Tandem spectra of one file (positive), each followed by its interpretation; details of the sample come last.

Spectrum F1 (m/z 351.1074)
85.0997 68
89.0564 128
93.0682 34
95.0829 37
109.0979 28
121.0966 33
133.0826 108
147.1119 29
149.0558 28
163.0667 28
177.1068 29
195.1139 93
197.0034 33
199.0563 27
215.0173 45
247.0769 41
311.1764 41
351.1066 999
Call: Fragments with one fitting formula: 85.0997 C6H13+. No formula scored well. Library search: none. Retention time: 383 s.

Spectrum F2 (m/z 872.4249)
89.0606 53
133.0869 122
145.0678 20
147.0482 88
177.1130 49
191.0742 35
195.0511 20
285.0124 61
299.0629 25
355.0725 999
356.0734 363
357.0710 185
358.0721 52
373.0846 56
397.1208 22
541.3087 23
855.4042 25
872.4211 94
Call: Likely siloxane background ion. This scan alone may not settle the call. Retention time: 499 s.

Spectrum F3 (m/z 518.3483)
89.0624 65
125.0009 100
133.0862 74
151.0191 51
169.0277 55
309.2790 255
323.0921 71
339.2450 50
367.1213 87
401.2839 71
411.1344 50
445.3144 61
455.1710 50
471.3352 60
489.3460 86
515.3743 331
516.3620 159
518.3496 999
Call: No formula scored well. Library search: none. Retention time: 513 s.

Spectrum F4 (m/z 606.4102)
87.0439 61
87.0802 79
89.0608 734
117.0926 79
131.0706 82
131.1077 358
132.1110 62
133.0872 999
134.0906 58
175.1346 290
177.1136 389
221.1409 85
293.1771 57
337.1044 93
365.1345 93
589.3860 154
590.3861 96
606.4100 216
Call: C27H60NO13+; most likely C27H56O13 as [M+NH4]+. No structure assigned. Likely class: Organooxygen compounds. This scan alone may not settle the call. Retention time: 248 s.
Assigned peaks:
87.0439: C4H7O2+
87.0802: C5H11O+
89.0608: C4H9O2+
117.0926: C6H13O2+
131.0706: C6H11O3+
131.1077: C7H15O2+
133.0872: C6H13O3+
175.1346: C9H19O3+
177.1136: C8H17O4+
293.1771: C17H25O4+
589.3860: C27H57O13+ loss of NH3
606.4100: precursor
Chance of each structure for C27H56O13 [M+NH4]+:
CCCOCCOCCOCCOCCOCCOCCOCCOCCOCCOCCOCCOCCO: 0.23
CC(C)OCCOCCOCCOCCOCCOCCOCCOCCOCCOCCOCCOCCO: 0.19
other: 0.58

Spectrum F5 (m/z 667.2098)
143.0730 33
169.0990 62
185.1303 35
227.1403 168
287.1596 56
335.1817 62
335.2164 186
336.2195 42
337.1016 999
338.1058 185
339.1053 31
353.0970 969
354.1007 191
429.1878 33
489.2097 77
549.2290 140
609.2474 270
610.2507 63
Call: Candidate ion formulas, none certain: C28H35N4O15+ (89% of fragment height). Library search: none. Retention time: 316 s.

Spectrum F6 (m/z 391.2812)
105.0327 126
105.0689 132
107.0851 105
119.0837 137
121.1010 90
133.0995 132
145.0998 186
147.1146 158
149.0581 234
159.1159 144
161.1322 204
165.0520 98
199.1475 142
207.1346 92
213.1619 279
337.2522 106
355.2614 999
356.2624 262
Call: Best ion formula, uncertain: C24H39O4+. Likely class: Steroids and steroid derivatives. This scan alone may not settle the call. Retention time: 314 s.
Assigned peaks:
105.0327: C7H5O+
105.0689: C8H9+
107.0851: C8H11+
121.1010: C9H13+
133.0995: C10H13+
145.0998: C11H13+
149.0581: C9H9O2+
159.1159: C12H15+
161.1322: C12H17+
199.1475: C15H19+
213.1619: C16H21+
337.2522: C24H33O+ loss of 3 H2O
355.2614: C24H35O2+ loss of 2 H2O
Chance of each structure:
CC(CCC(=O)O)C1CCC2C3CC(=O)C4CC(O)CCC4(C)C3CCC12C as [M+H]+: 0.13
3beta,7beta-Dihydroxychol-5-en-24-oic Acid, CC(CCC(=O)O)C1CCC2C3C(O)C=C4CC(O)CCC4(C)C3CCC12C as [M+H]+: 0.05
Muricholic acid, CC(CCC(=O)O)C1CCC2C3C(O)C(O)C4CC(O)CCC4(C)C3CCC12C as [M+H-H2O]+: 0.03
12alpha-hydroxy-3-oxo-5beta-cholan-24-oate, CC(CCC(=O)O)C1CCC2C3CCC4CC(=O)CCC4(C)C3CC(O)C12C as [M+H]+: 0.03
other: 0.76

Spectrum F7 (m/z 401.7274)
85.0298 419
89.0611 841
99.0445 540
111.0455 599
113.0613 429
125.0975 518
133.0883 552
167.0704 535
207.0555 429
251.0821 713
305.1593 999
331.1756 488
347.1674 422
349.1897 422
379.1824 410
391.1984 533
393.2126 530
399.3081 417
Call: Fragments with one fitting formula: 89.0611 C4H9O2+, 85.0298 C4H5O2+. Commonly read as 89.0611 (polyethylene glycol unit), though other structures fit. No formula scored well. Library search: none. Retention time: 215 s.

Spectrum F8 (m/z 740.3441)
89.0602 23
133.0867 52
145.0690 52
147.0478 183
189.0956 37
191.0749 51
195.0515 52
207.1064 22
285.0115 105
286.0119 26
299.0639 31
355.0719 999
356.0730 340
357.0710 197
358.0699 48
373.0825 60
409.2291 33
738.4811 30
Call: Likely siloxane background ion. This scan alone may not settle the call. Retention time: 502 s.

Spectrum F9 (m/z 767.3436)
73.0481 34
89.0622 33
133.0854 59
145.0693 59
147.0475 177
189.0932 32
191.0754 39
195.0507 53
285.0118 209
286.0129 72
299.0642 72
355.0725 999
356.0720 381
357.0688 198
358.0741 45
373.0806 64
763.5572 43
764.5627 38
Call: Likely siloxane background ion. Retention time: 502 s.

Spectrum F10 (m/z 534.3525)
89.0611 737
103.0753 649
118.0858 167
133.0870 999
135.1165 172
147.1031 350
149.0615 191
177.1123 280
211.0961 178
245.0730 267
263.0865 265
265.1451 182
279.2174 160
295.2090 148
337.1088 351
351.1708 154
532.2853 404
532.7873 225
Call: Fragments with one fitting formula: 118.0858 C5H12NO2+, 89.0611 C4H9O2+. Commonly read as 89.0611 (polyethylene glycol unit), though other structures fit. No formula scored well. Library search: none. Retention time: 211 s.

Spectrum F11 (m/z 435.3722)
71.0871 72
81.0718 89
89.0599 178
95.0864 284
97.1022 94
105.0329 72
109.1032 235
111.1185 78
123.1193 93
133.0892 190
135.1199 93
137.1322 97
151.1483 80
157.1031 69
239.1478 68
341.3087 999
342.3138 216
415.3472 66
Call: Fragments with one fitting formula: 111.1185 C8H15+, 97.1022 C7H13+, 95.0864 C7H11+, 89.0599 C4H9O2+, 81.0718 C6H9+, 71.0871 C5H11+. Commonly read as 89.0599 (polyethylene glycol unit), though other structures fit. Candidate ion formulas, none certain: C24H51O6+ (79% of fragment height). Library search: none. Retention time: 476 s.

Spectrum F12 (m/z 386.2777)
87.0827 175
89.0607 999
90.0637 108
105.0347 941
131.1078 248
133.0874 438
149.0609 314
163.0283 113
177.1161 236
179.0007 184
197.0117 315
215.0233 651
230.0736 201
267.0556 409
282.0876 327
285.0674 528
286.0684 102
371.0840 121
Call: Fragments with one fitting formula: 89.0607 C4H9O2+. Commonly read as 89.0607 (polyethylene glycol unit), though other structures fit. No formula scored well. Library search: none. Retention time: 225 s.

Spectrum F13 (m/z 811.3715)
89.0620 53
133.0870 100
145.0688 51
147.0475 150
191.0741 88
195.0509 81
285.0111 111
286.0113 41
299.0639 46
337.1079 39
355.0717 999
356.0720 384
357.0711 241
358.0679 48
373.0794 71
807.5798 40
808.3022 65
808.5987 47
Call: Likely siloxane background ion. Retention time: 501 s.

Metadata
Sample origin: Homo sapiens
Mass spectrometer: maXis
Preparation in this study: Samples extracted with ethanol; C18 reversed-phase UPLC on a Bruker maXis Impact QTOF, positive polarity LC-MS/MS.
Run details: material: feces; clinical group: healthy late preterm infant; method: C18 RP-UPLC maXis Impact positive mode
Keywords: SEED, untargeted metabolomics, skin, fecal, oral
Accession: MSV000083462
